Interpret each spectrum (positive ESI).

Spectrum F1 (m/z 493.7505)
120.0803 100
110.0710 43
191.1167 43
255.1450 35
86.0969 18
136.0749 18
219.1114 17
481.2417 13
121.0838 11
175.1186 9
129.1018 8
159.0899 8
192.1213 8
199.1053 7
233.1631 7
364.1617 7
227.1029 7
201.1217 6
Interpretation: Low-mass fragments fit 129.1018 C6H13N2O+, 110.0710 C5H8N3+, 86.0969 C5H12N+. Commonly read as 110.0710 (histidine immonium), 86.0969 (leucine or isoleucine immonium), though other structures fit. Eluted at 3.2 min.

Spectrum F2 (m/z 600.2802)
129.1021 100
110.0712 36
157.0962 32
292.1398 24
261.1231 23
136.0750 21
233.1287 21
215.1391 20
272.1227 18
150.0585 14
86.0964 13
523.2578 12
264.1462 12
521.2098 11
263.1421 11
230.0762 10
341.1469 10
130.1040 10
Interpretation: Low-mass fragments fit 129.1021 C6H13N2O+, 86.0964 C5H12N+. Eluted at 3.2 min.

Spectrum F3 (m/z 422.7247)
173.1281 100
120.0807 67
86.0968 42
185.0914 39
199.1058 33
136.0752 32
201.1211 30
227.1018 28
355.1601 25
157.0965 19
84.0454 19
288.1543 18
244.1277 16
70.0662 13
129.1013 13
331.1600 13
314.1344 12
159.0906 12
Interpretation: Low-mass fragments fit 173.1281 C8H17N2O2+, 159.0906 C10H11N2+, 157.0965 C7H13N2O2+, 136.0752 C8H10NO+, 86.0968 C5H12N+. Commonly read as 136.0752 (tyrosine immonium), 86.0968 (leucine or isoleucine immonium), though other structures fit. Eluted at 3.2 min.

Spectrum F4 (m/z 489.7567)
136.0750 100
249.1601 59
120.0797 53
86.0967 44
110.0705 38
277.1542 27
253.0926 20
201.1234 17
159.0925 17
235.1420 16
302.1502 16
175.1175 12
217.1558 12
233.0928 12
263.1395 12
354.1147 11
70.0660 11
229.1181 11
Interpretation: Low-mass fragments fit 110.0705 C5H8N3+, 86.0967 C5H12N+. Commonly read as 110.0705 (histidine immonium), 86.0967 (leucine or isoleucine immonium), though other structures fit. Eluted at 3.3 min.

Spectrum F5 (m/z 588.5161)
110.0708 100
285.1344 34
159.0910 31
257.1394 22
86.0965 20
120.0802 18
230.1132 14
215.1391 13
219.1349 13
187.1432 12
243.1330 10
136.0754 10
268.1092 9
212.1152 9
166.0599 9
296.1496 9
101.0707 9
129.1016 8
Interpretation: Low-mass fragments fit 166.0599 C7H8N3O2+, 159.0910 C10H11N2+, 136.0754 C8H10NO+, 110.0708 C5H8N3+, 101.0707 C4H9N2O+, 86.0965 C5H12N+. Commonly read as 159.0910 (tryptophan immonium), 110.0708 (histidine immonium), 86.0965 (leucine or isoleucine immonium), though other structures fit. Eluted at 3.3 min.

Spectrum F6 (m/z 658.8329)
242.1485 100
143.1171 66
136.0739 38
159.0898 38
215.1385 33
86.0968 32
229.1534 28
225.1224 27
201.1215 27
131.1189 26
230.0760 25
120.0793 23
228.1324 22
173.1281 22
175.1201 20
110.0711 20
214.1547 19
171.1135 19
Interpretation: Low-mass fragments fit 173.1281 C8H17N2O2+, 110.0711 C5H8N3+, 86.0968 C5H12N+. Commonly read as 110.0711 (histidine immonium), 86.0968 (leucine or isoleucine immonium), though other structures fit. Eluted at 3.3 min.

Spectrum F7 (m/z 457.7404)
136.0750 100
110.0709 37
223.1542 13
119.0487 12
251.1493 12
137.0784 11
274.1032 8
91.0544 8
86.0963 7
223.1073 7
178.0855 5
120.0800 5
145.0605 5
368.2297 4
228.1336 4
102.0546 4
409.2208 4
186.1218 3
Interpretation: Low-mass fragments fit 110.0709 C5H8N3+, 91.0544 C7H7+, 86.0963 C5H12N+. Commonly read as 110.0709 (histidine immonium), though other structures fit. Eluted at 3.3 min.

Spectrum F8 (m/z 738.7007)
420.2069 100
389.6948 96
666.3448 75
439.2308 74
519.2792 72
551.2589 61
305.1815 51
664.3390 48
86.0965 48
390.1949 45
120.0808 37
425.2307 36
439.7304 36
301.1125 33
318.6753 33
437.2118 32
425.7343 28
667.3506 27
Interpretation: Low-mass fragments fit 86.0965 C5H12N+. Commonly read as 86.0965 (leucine or isoleucine immonium), though other structures fit. Eluted at 3.4 min.

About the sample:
Species: Mus musculus
Mass spectrometer: impact
Method: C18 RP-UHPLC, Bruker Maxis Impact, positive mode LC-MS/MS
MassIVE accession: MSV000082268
